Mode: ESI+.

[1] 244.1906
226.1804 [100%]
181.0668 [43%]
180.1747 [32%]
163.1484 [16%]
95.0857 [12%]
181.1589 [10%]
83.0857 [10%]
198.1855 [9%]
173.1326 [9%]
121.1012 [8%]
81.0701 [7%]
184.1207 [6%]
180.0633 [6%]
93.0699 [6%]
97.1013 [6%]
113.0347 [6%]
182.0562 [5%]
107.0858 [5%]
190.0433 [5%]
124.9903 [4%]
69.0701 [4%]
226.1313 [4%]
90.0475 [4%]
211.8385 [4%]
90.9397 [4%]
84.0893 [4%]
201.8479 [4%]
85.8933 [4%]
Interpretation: Ion C13H26NO3+, likely [M+H]+ of C13H25NO3; structure open. It comes off at 1016 s.
Peak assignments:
  m/z 69.0701 C5H9+
  m/z 81.0701 C6H9+
  m/z 83.0857 C6H11+
  m/z 93.0699 C7H9+
  m/z 95.0857 C7H11+
  m/z 97.1013 C7H13+
  m/z 107.0858 C8H11+
  m/z 121.1012 C9H13+
  m/z 163.1484 C12H19+ loss of CH7NO3
  m/z 173.1326 C13H17+ loss of H9NO3
  m/z 180.1747 C12H22N+ loss of CH2O2 + H2O
  m/z 181.1589 C12H21O+ loss of CH5NO2
  m/z 198.1855 C12H24NO+ loss of CH2O2
  m/z 226.1804 C13H24NO2+ loss of H2O

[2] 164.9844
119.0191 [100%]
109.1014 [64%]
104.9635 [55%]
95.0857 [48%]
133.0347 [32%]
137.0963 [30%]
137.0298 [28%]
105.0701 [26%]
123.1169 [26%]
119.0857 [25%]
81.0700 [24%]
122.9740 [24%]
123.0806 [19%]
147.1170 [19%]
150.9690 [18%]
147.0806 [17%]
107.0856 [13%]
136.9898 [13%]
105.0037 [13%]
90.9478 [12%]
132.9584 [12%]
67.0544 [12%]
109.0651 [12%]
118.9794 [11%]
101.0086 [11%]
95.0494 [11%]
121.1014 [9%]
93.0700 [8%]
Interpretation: Probably not a sample metabolite as such: iron adduct ion, FeC3H9O4+. A better scan would help confirm this. It comes off at 1018 s.

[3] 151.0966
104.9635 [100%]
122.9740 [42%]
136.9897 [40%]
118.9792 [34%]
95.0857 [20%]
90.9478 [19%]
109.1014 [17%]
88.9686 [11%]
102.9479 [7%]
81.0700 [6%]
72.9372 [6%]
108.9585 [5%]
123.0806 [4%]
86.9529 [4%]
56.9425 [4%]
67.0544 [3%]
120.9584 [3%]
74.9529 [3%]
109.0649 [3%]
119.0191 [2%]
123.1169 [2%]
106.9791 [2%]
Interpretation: Ion C6H15O4+, likely [M+H]+ of C6H14O4; structure open. Much of the strong signal is not assigned to this ion. It comes off at 1019 s.

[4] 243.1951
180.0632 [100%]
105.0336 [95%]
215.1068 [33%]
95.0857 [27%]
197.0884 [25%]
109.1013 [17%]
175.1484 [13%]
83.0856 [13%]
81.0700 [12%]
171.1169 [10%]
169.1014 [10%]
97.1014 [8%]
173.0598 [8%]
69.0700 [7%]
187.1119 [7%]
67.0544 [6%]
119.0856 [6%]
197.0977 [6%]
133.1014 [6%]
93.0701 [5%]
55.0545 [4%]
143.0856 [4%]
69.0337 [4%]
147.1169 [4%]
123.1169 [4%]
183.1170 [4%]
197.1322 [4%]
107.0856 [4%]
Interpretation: The ion is C14H27O3+. A better scan would help confirm this. It comes off at 1020 s.

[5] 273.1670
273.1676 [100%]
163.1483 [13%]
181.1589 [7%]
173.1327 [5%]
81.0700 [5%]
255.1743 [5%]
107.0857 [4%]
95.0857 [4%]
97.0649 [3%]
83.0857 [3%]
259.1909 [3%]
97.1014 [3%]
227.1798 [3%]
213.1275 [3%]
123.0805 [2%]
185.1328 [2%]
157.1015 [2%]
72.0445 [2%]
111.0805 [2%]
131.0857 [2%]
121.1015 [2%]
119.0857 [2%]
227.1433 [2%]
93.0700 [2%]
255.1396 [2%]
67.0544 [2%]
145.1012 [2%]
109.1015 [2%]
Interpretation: Low-mass fragments fit 173.1327 C13H17+, 163.1483 C12H19+, 157.1015 C12H13+, 145.1012 C11H13+, 131.0857 C10H11+, 121.1015 C9H13+, 119.0857 C9H11+, 109.1015 C8H13+, 107.0857 C8H11+, 97.1014 C7H13+, 95.0857 C7H11+, 93.0700 C7H9+, 83.0857 C6H11+, 81.0700 C6H9+, 72.0445 C3H6NO+, 67.0544 C5H7+. Formula: undetermined. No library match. It comes off at 1020 s.

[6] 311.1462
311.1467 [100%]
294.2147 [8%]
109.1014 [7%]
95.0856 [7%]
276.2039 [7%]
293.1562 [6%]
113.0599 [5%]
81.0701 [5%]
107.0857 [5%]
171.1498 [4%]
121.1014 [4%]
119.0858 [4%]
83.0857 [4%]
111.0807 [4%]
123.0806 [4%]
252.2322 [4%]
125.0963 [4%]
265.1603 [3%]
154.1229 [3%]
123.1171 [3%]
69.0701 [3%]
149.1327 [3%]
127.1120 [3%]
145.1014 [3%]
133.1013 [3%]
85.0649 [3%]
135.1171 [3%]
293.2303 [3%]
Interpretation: Best ion formula, uncertain: C14H24NaO6+. This spectrum alone may not be enough to confirm it. It comes off at 1021 s.
Peak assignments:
  m/z 69.0701 C5H9+
  m/z 81.0701 C6H9+
  m/z 83.0857 C6H11+
  m/z 85.0649 C5H9O+
  m/z 95.0856 C7H11+
  m/z 107.0857 C8H11+
  m/z 109.1014 C8H13+
  m/z 111.0807 C7H11O+
  m/z 113.0599 C6H9O2+
  m/z 119.0858 C9H11+
  m/z 121.1014 C9H13+
  m/z 123.0806 C8H11O+
  m/z 123.1171 C9H15+
  m/z 125.0963 C8H13O+
  m/z 127.1120 C8H15O+
  m/z 133.1013 C10H13+
  m/z 135.1171 C10H15+
  m/z 145.1014 C11H13+
  m/z 149.1327 C11H17+
  m/z 311.1467 C14H24NaO6+ precursor

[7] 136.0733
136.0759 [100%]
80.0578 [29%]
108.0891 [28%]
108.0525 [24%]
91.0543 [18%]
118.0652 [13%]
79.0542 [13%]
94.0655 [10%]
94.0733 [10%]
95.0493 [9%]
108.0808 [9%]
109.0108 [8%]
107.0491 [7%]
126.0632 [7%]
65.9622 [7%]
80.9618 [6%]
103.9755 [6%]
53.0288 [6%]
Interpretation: Low-mass fragments fit 94.0655 C6H8N+. Formula: undetermined. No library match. It comes off at 1021 s.

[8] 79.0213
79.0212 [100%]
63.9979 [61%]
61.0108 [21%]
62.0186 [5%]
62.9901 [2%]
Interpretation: [M+H]+ of C2H6OS: Dimethyl sulfoxide, C[S+](C)[O-]. It comes off at 1021 s.
Peak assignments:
  m/z 61.0108 C2H5S+ loss of H2O
  m/z 79.0212 C2H7OS+ precursor
Possible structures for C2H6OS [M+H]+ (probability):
  Dimethyl sulfoxide, C[S+](C)[O-] (90%)
  none of these (10%)

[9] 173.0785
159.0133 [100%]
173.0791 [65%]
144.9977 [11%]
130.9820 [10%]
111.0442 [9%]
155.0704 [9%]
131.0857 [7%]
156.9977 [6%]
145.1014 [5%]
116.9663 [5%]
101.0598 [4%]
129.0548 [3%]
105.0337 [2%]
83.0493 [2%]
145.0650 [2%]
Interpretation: Best ion formula, uncertain: C6H14NaO4+. Another ion of the same compound would help confirm this. It comes off at 1021 s.

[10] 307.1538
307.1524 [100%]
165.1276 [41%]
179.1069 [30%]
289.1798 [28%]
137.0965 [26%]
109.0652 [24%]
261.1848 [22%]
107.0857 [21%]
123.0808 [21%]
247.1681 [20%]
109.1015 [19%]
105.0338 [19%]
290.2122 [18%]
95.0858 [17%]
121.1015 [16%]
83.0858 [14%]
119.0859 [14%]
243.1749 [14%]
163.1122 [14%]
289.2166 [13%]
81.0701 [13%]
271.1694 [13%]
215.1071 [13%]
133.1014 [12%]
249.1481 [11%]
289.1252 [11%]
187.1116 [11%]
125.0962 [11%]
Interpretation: The ion is C17H23O5+. A better scan would help confirm this. It comes off at 1023 s.
Peak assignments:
  m/z 81.0701 C6H9+
  m/z 83.0858 C6H11+
  m/z 95.0858 C7H11+
  m/z 105.0338 C7H5O+
  m/z 107.0857 C8H11+
  m/z 109.0652 C7H9O+
  m/z 109.1015 C8H13+
  m/z 119.0859 C9H11+
  m/z 121.1015 C9H13+
  m/z 123.0808 C8H11O+
  m/z 125.0962 C8H13O+
  m/z 133.1014 C10H13+
  m/z 137.0965 C9H13O+
  m/z 163.1122 C11H15O+
  m/z 165.1276 C11H17O+
  m/z 179.1069 C11H15O2+
  m/z 187.1116 C13H15O+
  m/z 215.1071 C14H15O2+ loss of C3H8O3
  m/z 249.1481 C15H21O3+ loss of C2H2O2
  m/z 307.1524 C17H23O5+ precursor
Possible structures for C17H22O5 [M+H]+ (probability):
  Tenulin, CC1CC2OC(=O)C3(C)C2C(OC3(C)O)C2(C)C(=O)C=CC12 (31%)
  CC1CCC23C4C(=O)OC2(C1)OC1OC(=O)C4C1(C)C3(C)C (4%)
  none of these (65%)

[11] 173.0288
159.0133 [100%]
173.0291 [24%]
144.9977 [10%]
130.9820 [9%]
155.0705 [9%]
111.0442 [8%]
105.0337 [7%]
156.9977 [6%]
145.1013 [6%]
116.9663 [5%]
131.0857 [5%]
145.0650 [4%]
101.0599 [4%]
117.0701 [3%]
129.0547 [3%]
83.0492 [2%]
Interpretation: Low-mass fragments fit 111.0442 C6H7O2+. Formula: undetermined. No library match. It comes off at 1025 s.

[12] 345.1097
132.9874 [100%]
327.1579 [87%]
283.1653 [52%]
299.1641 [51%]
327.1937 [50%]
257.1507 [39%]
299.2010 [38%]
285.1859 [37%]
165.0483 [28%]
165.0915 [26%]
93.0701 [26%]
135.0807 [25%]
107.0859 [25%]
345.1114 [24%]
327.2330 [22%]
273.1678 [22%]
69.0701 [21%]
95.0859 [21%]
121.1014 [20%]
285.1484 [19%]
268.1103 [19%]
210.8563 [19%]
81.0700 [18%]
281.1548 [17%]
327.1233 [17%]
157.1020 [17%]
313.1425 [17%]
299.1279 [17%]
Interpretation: Low-mass fragments fit 157.1020 C12H13+, 135.0807 C9H11O+, 121.1014 C9H13+, 107.0859 C8H11+, 95.0859 C7H11+, 93.0701 C7H9+, 81.0700 C6H9+, 69.0701 C5H9+. Formula: undetermined. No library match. It comes off at 1025 s.

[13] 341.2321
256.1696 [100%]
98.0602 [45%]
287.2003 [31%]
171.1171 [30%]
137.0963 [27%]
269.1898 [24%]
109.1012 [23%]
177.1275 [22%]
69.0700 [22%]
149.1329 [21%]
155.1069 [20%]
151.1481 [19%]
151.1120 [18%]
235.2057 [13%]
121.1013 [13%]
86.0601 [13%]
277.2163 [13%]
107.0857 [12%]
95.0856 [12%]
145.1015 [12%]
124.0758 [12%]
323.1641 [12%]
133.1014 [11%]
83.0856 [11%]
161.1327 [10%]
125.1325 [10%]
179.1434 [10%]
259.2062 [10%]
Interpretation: Mass differences fit 3 H2O to 287.2003, CH2O2 + H2O to 277.2163. Low-mass fragments fit 161.1327 C12H17+, 155.1069 C9H15O2+, 151.1481 C11H19+, 151.1120 C10H15O+, 149.1329 C11H17+, 145.1015 C11H13+, 137.0963 C9H13O+, 133.1014 C10H13+, 125.1325 C9H17+, 124.0758 C7H10NO+, 121.1013 C9H13+, 109.1012 C8H13+, 107.0857 C8H11+, 98.0602 C5H8NO+, 95.0856 C7H11+, 86.0601 C4H8NO+, 83.0856 C6H11+, 69.0700 C5H9+. Formula: undetermined. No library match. It comes off at 1026 s.

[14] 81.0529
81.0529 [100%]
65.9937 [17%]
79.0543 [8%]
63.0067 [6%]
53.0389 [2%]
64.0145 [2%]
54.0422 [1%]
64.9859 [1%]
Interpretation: Best ion formula, uncertain: C5H6N+. What was isolated is the M+1 isotope of that ion. It comes off at 1027 s.

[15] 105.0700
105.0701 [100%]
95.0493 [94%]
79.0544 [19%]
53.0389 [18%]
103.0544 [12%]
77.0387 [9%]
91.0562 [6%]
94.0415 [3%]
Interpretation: The ion is C8H9+. It comes off at 1029 s.

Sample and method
Acquired on: Q Exactive HF
Study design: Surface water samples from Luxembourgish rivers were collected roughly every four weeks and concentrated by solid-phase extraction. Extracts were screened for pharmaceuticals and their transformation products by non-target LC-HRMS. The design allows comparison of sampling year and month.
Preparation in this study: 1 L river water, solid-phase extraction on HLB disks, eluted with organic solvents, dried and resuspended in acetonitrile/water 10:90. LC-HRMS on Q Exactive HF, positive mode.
Setting: river, Luxembourg monitoring
Material: river surface water
Method: LC-HRMS Q Exactive HF, positive mode
Extract: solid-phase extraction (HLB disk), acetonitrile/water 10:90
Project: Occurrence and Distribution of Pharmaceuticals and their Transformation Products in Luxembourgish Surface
